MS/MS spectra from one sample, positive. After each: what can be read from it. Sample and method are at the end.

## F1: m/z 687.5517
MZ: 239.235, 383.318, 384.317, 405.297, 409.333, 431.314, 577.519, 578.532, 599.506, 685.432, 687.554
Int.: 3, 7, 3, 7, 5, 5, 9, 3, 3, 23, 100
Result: Tentative composition C41H76NaO6+. This scan alone may not settle the call. Eluted at 749 s.

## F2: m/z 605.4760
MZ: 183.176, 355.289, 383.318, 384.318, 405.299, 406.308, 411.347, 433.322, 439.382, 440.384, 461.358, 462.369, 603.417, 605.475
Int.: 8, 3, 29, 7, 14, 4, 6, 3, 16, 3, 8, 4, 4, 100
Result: Ion formula C35H66NaO6+; adduct and structure open. This scan alone may not settle the call. Eluted at 736 s.

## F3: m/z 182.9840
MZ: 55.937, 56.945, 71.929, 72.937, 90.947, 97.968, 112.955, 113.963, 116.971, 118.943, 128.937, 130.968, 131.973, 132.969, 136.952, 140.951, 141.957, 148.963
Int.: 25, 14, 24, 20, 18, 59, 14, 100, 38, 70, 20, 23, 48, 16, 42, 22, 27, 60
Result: Reads as inorganic or metal-containing ion. (p = 0.80). Eluted at 802 s.

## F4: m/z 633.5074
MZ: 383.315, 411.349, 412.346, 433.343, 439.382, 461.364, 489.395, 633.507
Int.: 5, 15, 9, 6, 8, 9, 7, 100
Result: Ion formula C37H70NaO6+; adduct and structure open. This scan alone may not settle the call. Eluted at 784 s.

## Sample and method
Source given for the study: food metagenome
Acquired on: maXis
Preparation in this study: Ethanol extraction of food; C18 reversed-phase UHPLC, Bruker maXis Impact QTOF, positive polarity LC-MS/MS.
Run details: extract: ethanol; method: C18 RP-UHPLC, positive mode, maXis Impact
Study: GFOP - Food - Plate23 candy complex
Keywords: Global FoodOmics, GFOP, food, candy, complex foods, metabolome
